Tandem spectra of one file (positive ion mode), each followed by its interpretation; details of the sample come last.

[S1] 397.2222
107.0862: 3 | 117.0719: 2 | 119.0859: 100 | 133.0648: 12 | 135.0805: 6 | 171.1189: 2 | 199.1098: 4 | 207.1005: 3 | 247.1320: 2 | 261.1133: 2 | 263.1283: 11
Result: Formula candidates: C22H29N4O3+ (78% of fragment height). By mass alone: 135.0805 C9H11O+, 119.0859 C9H11+. RT 49 s.

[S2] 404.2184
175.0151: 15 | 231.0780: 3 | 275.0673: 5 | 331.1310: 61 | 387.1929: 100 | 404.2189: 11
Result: Reads as metal adduct ion. Confidence 0.57. RT 49 s.

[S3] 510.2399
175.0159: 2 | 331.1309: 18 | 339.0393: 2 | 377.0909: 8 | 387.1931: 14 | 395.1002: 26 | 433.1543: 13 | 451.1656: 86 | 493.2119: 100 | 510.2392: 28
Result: Formula candidates: C31H32N3O4+ (86% of fragment height). Mass differences fit NH3 to 493.2119, C3H9N to 451.1656. RT 50 s.

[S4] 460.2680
107.0865: 3 | 119.0862: 68 [C9H11+] | 129.0547: 2 | 133.0648: 4 | 135.0808: 26 [C9H11O+] | 147.0652: 3 | 281.1393: 18 [C15H21O5+] | 295.1181: 3 | 397.2030: 3 | 415.2126: 100 [C24H31O6+ (loss of C2H7N)] | 443.2380: 5 | 460.2701: 78 [C26H38NO6+ (precursor)]
Result: Tentative composition C26H38NO6+. Confidence 0.59. RT 51 s.

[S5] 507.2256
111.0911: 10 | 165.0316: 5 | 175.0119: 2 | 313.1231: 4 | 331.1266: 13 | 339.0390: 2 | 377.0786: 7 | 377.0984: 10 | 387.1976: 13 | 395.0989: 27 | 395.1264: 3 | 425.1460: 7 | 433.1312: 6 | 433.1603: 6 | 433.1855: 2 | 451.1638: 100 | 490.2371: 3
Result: Mass differences fit C4H8 to 451.1638. By mass alone: 111.0911 C6H11N2+. RT 52 s.

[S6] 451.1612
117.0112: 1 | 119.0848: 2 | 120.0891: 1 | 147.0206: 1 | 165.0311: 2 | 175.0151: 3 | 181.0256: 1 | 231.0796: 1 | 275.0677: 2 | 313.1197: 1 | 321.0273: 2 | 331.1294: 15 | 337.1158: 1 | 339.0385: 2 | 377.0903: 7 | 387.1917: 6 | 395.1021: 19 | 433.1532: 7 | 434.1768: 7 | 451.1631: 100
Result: Formula candidates: C21H28N2O7P+ (90% of fragment height). By mass alone: 119.0848 C9H11+. RT 55 s.

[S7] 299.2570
57.0736: 3 | 71.0905: 4 | 95.0868: 6 | 96.9509: 4 | 97.1006: 6 [C7H13+] | 99.0819: 4 | 109.0999: 5 | 123.1166: 4 [C9H15+] | 125.1326: 5 [C9H17+] | 130.9388: 23 | 133.0660: 4 | 135.0825: 5 | 135.1173: 5 [C10H15+] | 147.1141: 5 | 149.1308: 5 | 179.1429: 5 | 187.0033: 24 | 189.1706: 5 | 193.1573: 3 | 235.2415: 6 [C17H31+ (loss of CH2O2 + H2O)] | 243.0646: 10 | 245.2231: 9 | 249.1831: 3 | 253.2549: 6 | 263.2347: 14 | 267.2025: 4 | 281.2468: 100 [C18H33O2+ (loss of H2O)] | 299.2604: 42 [C18H35O3+ (precursor)]
Result: C18H35O3+; most likely C18H34O3 as [M+H]+. No structure assigned. This scan alone may not settle the call. Confidence 0.73. RT 56 s.
Possible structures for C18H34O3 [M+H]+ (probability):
10-Oxooctadecanoic acid, CCCCCCCCC(=O)CCCCCCCCC(=O)O (0.10)
12-Oxooctadecanoic acid, CCCCCCC(=O)CCCCCCCCCCC(=O)O (0.06)
4-Oxooctadecanoic acid, CCCCCCCCCCCCCCC(=O)CCC(=O)O (0.03)
something else (0.81)

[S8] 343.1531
105.0329: 23 [C7H5O+] | 163.0749: 100 [C10H11O2+] | 287.0690: 2 | 302.1438: 7 | 343.1519: 24 [C20H23O5+ (precursor)]
Result: [M+H]+ of C20H22O5; best candidate, uncertain: Di(propylene glycol) dibenzoate, CC(COCC(C)OC(=O)c1ccccc1)OC(=O)c1ccccc1. Likely class: Benzene and substituted derivatives. Confidence 0.69. RT 56 s.
Possible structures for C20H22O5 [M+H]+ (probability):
Di(propylene glycol) dibenzoate, CC(COCC(C)OC(=O)c1ccccc1)OC(=O)c1ccccc1 (0.69)
2-(2-benzoyloxypropoxy)propyl benzoate, CC(COC(=O)c1ccccc1)OCC(C)OC(=O)c1ccccc1 (0.09)
3-(3-benzoyloxypropoxy)propyl benzoate, O=C(OCCCOCCCOC(=O)c1ccccc1)c1ccccc1 (0.08)
2-(1-benzoyloxypropan-2-yloxy)propyl benzoate, CC(COC(=O)c1ccccc1)OC(C)COC(=O)c1ccccc1 (0.08)
something else (0.06)

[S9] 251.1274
77.0403: 2 | 79.0545: 3 | 105.0710: 13 | 133.0644: 100 [C9H9O+] | 149.0214: 7 | 151.0740: 2 | 251.1275: 29 [C14H19O4+ (precursor)]
Result: Tentative composition C14H19O4+. This spectrum alone may not be enough to confirm it. Confidence 0.63. RT 58 s.

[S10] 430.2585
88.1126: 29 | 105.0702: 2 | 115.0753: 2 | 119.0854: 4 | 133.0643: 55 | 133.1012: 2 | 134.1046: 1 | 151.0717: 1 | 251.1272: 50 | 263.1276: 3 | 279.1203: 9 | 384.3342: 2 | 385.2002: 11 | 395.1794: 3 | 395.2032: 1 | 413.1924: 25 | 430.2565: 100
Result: Formula candidates: C25H36NO5+ (65% of fragment height). If C25H36NO5+: fragment formulas: 385.2002 C23H29O5+, 263.1276 C15H19O4+, 251.1272 C14H19O4+, 133.0643 C9H9O+, 119.0854 C9H11+, 88.1126 C5H14N+. Mass differences fit C2H7N to 385.2002. RT 59 s.

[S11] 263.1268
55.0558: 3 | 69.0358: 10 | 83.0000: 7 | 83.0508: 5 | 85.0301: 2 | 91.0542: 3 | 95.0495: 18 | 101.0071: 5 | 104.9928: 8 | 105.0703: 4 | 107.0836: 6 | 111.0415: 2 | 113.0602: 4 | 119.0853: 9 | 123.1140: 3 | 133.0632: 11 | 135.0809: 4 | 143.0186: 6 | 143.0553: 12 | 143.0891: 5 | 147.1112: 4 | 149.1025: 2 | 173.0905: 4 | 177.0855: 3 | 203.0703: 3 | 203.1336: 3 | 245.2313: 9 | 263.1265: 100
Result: Tentative composition C15H19O4+. This scan alone may not settle the call. RT 61 s.

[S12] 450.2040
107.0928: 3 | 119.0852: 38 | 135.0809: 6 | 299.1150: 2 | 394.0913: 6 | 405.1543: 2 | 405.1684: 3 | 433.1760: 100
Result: Mass differences fit NH3 to 433.1760. By mass alone: 135.0809 C9H11O+, 119.0852 C9H11+. RT 61 s.

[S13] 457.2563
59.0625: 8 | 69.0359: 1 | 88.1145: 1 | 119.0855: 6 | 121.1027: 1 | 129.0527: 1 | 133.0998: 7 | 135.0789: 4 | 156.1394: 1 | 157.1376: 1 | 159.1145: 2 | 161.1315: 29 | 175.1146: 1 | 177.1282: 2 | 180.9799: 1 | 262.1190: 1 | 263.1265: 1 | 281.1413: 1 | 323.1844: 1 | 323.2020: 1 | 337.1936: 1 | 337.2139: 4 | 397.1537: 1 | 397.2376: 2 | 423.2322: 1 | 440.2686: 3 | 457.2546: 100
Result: By mass alone: 161.1315 C12H17+, 119.0855 C9H11+. RT 61 s.

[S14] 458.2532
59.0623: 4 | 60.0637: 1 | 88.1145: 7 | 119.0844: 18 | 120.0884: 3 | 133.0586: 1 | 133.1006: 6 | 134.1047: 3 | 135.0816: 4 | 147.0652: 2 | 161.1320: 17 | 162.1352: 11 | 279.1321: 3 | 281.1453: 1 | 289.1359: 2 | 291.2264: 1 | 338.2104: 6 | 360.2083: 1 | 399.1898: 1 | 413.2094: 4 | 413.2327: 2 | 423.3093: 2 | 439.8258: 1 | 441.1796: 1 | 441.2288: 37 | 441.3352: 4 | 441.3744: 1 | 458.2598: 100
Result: By mass alone: 161.1320 C12H17+, 133.1006 C10H13+. RT 62 s.

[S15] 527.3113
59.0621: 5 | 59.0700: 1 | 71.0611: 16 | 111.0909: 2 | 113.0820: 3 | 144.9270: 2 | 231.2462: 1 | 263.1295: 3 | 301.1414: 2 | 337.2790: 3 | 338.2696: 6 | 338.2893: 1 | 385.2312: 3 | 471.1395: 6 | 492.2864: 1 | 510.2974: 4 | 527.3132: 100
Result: By mass alone: 113.0820 C4H9N4+, 111.0909 C6H11N2+, 71.0611 C3H7N2+. RT 62 s.

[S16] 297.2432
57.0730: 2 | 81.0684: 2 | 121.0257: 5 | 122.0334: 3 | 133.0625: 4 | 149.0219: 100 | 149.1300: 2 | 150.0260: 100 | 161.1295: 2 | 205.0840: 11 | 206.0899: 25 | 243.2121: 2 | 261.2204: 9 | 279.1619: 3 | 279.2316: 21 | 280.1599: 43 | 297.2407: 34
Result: Tentative composition C18H33O3+. This spectrum alone may not be enough to confirm it. Much of the strong signal is not assigned to this ion. RT 63 s.

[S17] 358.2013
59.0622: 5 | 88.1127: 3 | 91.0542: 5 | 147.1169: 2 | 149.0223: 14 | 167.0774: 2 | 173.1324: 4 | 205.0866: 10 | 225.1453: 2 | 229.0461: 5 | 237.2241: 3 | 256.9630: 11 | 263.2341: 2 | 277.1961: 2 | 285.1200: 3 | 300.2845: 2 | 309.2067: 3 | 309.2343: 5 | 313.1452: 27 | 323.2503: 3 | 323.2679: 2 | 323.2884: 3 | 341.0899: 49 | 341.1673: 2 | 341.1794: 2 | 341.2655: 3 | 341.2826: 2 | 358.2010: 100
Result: By mass alone: 173.1324 C13H17+, 91.0542 C7H7+, 88.1127 C5H14N+. RT 64 s.

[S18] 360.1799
105.0342: 15 [C7H5O+] | 163.0748: 100 [C10H11O2+] | 301.1388: 3 | 343.1555: 24 [C20H23O5+ (loss of NH3)] | 360.1801: 12 [C20H26NO5+ (precursor)]
Result: Tentatively Di(propylene glycol) dibenzoate, CC(COCC(C)OC(=O)c1ccccc1)OC(=O)c1ccccc1 or a related isomer (C20H22O5, [M+NH4]+). Confidence 0.58. RT 64 s.
Possible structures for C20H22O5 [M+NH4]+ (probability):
Di(propylene glycol) dibenzoate, CC(COCC(C)OC(=O)c1ccccc1)OC(=O)c1ccccc1 (0.40)
3-(3-benzoyloxypropoxy)propyl benzoate, O=C(OCCCOCCCOC(=O)c1ccccc1)c1ccccc1 (0.08)
2-(2-benzoyloxypropoxy)propyl benzoate, CC(COC(=O)c1ccccc1)OCC(C)OC(=O)c1ccccc1 (0.04)
2-(1-benzoyloxypropan-2-yloxy)propyl benzoate, CC(COC(=O)c1ccccc1)OC(C)COC(=O)c1ccccc1 (0.03)
something else (0.45)

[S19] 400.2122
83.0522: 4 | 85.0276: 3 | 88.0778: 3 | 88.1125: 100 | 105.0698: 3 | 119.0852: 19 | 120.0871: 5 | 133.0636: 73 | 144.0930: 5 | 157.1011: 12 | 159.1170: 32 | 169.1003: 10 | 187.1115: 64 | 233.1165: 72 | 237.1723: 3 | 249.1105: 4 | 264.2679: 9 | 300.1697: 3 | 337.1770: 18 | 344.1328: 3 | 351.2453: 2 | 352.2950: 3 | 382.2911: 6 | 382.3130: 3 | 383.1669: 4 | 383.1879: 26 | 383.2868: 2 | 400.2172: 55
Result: By mass alone: 169.1003 C13H13+, 159.1170 C12H15+, 157.1011 C12H13+, 119.0852 C9H11+, 88.1125 C5H14N+. RT 64 s.

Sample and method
Source: Mus musculus
This injection: material: sciatic nerve; time: 24 weeks of age; treatment: high-fat diet, diet reversed to control; strain: C57BL/6
Title: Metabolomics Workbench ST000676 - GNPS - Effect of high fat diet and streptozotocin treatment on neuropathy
